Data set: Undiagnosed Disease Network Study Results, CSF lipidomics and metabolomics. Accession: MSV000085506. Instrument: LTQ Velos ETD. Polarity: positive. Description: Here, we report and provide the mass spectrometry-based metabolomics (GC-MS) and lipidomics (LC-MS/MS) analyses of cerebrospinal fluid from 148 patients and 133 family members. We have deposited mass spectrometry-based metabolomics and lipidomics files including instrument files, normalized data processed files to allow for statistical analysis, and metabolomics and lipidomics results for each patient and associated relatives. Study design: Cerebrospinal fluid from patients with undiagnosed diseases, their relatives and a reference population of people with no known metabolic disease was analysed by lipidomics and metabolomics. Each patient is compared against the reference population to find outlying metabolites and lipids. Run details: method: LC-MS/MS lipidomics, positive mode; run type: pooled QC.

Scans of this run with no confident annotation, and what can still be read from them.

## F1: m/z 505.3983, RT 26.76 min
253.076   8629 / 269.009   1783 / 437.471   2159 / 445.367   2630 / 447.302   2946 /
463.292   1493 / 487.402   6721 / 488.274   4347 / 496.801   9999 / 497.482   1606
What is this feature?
Ion formula probably C30H53N2O4+. This scan alone may not settle the call.

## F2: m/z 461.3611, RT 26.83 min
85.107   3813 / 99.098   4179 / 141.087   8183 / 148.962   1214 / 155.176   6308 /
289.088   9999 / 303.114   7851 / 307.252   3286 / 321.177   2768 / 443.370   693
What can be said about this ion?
Ion formula probably C29H49O4+. This scan alone may not settle the call. Much of the strong signal is not assigned to this ion.

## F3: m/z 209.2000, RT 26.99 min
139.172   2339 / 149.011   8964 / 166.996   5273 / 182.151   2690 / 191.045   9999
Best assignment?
Ion formula probably C13H25N2+. This scan alone may not settle the call. Much of the strong signal is not assigned to this ion.

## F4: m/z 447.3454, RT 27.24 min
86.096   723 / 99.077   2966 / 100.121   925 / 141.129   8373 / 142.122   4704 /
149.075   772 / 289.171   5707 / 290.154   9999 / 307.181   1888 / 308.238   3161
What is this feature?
Ion formula probably C28H47O4+. This scan alone may not settle the call. Much of the strong signal is not assigned to this ion.

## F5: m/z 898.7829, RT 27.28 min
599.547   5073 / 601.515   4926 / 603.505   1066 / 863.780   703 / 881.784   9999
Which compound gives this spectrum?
Ion formula probably C57H104NO6+. Estimated probability 0.74.
Peak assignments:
- m/z 881.784 C57H103NO5+•

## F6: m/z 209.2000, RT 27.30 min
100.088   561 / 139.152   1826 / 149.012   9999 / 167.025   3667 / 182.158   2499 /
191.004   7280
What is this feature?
Ion formula probably C13H25N2+. This scan alone may not settle the call. Much of the strong signal is not assigned to this ion.

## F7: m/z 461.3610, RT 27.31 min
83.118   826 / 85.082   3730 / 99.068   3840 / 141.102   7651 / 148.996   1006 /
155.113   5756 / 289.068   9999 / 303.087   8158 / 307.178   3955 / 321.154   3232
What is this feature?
Ion formula probably C29H49O4+. Another ion of the same compound would help confirm this. Much of the strong signal is not assigned to this ion.

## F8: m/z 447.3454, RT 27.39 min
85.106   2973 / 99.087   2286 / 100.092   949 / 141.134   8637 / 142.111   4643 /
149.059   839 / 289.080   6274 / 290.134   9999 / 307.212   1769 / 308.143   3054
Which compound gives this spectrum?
Ion formula probably C28H47O4+. This scan alone may not settle the call. Much of the strong signal is not assigned to this ion.

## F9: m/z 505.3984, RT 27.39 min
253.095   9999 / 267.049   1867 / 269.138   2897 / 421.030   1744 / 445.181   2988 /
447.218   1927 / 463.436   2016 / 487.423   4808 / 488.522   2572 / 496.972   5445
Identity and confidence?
Ion formula probably C30H53N2O4+. This scan alone may not settle the call.

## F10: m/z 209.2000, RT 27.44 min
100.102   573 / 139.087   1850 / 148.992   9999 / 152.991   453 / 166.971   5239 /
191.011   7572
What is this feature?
Ion formula probably C13H25N2+. This scan alone may not settle the call. Much of the strong signal is not assigned to this ion.

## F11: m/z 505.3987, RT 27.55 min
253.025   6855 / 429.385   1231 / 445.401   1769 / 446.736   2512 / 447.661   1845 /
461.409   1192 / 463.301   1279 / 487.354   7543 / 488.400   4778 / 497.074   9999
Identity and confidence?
Ion formula probably C30H53N2O4+. This scan alone may not settle the call.

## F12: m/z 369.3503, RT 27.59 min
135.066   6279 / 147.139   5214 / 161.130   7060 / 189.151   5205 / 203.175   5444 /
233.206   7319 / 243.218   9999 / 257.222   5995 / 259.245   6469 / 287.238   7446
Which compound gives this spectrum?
Ion formula C27H45+; adduct and structure open. This scan alone may not settle the call. Much of the strong signal is not assigned to this ion.

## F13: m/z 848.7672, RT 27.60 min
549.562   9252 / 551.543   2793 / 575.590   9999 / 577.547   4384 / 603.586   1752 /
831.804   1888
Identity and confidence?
Ion formula probably C53H102NO6+. This scan alone may not settle the call.

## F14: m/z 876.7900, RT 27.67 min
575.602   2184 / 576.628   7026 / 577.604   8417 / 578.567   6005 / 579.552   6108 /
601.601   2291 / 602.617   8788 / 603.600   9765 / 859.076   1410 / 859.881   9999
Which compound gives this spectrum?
Ion formula C55H104NO6+; adduct and structure open. The selected precursor is its M+2 isotope peak.

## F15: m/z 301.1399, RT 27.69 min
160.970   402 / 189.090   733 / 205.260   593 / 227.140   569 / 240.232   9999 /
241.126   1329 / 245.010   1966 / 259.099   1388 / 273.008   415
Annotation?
Ion formula probably C16H22NaO4+. This scan alone may not settle the call.

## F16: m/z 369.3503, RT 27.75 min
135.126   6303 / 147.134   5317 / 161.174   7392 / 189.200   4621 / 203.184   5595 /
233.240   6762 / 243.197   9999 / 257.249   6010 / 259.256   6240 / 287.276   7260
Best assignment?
Ion formula probably C27H45+. This scan alone may not settle the call. Much of the strong signal is not assigned to this ion.

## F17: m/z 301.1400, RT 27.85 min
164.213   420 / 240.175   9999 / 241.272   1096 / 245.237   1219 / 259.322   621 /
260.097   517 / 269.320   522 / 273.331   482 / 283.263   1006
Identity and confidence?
Ion formula probably C16H22NaO4+. This scan alone may not settle the call.

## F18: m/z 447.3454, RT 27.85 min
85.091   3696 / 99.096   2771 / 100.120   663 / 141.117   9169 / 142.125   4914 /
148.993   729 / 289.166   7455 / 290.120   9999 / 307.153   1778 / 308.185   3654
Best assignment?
Ion formula probably C28H47O4+. This scan alone may not settle the call. Much of the strong signal is not assigned to this ion.

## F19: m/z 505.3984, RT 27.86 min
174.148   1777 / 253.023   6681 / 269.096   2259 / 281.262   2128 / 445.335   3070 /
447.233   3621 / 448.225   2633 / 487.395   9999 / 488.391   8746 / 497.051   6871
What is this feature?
Ion formula probably C30H53N2O4+.

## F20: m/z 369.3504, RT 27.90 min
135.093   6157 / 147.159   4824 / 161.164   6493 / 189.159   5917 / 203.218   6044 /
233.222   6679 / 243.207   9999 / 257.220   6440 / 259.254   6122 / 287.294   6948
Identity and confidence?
Ion formula probably C27H45+. This scan alone may not settle the call. Much of the strong signal is not assigned to this ion.

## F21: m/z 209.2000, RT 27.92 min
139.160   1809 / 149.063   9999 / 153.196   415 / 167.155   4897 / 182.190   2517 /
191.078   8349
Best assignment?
Ion formula probably C13H25N2+. This scan alone may not settle the call. Much of the strong signal is not assigned to this ion.

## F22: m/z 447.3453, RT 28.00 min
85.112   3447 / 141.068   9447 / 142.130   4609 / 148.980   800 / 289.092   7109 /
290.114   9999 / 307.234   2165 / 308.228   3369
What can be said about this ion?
Ion formula probably C28H47O4+. This scan alone may not settle the call. Much of the strong signal is not assigned to this ion.

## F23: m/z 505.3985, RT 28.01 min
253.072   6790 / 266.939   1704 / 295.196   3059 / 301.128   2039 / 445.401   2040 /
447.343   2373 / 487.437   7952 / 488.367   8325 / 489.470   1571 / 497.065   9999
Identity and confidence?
Ion formula probably C30H53N2O4+.

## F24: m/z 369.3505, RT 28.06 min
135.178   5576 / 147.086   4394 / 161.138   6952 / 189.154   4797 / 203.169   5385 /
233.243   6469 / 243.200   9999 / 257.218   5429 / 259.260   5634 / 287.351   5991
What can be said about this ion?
Ion formula C27H45+; adduct and structure open. This scan alone may not settle the call. Much of the strong signal is not assigned to this ion.

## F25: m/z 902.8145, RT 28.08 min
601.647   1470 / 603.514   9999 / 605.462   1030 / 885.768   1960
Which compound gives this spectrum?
Ion formula C57H108NO6+; adduct and structure open. This scan alone may not settle the call. Much of the strong signal is not assigned to this ion.

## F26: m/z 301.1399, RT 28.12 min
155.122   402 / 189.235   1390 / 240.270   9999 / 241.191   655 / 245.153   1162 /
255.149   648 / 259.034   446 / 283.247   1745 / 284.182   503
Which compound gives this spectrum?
Ion formula C16H22NaO4+; adduct and structure open. Another ion of the same compound would help confirm this.

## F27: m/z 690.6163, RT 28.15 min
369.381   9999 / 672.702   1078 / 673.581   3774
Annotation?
Ion formula probably C47H80NO2+. This scan alone may not settle the call. Much of the strong signal is not assigned to this ion.

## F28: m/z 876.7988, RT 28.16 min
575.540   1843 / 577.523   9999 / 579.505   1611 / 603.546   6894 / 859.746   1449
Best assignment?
Ion formula C55H106NO6+; adduct and structure open. This scan alone may not settle the call.

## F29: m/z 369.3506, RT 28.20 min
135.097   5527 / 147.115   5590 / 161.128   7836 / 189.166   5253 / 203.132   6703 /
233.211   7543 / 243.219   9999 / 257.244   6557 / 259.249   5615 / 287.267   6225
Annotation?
Ion formula probably C27H45+. This scan alone may not settle the call. Much of the strong signal is not assigned to this ion.

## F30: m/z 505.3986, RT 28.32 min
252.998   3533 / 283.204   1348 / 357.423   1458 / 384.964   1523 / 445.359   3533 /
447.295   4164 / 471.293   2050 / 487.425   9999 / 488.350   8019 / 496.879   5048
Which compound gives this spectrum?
Ion formula probably C30H53N2O4+. This scan alone may not settle the call. Much of the strong signal is not assigned to this ion.
